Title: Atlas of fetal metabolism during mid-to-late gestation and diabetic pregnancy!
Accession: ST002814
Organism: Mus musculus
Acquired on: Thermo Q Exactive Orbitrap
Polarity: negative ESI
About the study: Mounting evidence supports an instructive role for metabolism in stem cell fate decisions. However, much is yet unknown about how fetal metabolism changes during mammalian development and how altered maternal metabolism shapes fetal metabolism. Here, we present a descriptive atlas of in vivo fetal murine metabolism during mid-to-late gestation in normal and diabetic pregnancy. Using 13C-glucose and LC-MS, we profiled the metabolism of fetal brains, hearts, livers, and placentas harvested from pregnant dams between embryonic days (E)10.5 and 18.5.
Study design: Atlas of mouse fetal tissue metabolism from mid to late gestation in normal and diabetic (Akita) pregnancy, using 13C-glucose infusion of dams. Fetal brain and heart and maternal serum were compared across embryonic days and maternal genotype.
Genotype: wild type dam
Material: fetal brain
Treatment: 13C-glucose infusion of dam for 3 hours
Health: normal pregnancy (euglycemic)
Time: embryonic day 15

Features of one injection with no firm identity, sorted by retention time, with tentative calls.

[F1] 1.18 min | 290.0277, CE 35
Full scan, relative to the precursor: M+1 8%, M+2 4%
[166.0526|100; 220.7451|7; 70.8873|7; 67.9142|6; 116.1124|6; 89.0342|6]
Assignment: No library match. Ranked ion formulas (unconfirmed): C13H13BrN3- 0.61. If right, neutral C13H14BrN3, [M-H]-.

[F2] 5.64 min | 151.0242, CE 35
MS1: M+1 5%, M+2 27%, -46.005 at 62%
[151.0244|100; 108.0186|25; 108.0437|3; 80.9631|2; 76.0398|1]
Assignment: Best ion formula, uncertain: C4H7O6-.

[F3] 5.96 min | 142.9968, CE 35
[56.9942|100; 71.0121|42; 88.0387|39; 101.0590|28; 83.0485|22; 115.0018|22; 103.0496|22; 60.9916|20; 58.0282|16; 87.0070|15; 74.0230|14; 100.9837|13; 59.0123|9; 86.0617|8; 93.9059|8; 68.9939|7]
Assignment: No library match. Formula: undetermined. The spectrum may be mixed.

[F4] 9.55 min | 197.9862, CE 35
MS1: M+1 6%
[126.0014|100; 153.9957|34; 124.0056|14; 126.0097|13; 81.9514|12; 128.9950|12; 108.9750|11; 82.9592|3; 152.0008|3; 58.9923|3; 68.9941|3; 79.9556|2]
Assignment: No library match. Ranked ion formulas (unconfirmed): C7H4NO4S- 0.71. If right, neutral C7H5NO4S, [M-H]-. Assuming C7H4NO4S-: fragment formulas: 153.9957 C6H4NO2S-, 126.0014 C5H4NOS-.

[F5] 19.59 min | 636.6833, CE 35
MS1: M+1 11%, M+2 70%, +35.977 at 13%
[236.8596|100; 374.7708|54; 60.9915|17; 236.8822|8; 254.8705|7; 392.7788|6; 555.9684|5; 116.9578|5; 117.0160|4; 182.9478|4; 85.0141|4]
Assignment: Reads as inorganic or metal-containing ion. (p = 0.80)

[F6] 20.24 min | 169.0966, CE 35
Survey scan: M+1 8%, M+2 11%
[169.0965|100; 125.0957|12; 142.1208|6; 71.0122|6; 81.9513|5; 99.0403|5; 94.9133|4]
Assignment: Best ion formula, uncertain: C8H13N2O2-. This spectrum alone may not be enough to confirm it.
